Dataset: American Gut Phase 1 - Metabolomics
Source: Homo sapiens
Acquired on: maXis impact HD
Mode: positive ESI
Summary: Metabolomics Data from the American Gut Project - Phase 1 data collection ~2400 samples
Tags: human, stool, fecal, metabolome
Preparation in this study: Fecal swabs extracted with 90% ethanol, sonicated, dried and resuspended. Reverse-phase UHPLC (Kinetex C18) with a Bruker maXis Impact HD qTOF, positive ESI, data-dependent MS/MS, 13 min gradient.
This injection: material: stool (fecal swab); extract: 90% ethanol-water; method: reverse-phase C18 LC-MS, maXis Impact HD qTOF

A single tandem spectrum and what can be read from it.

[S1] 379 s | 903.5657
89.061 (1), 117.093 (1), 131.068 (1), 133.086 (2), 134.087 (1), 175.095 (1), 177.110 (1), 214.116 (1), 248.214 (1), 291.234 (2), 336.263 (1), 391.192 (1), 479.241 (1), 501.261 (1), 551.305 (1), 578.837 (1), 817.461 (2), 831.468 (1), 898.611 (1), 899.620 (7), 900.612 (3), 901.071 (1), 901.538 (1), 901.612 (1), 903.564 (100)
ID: Best ion formula, uncertain: C45H84NaO16+. Another ion of the same compound would help confirm this.
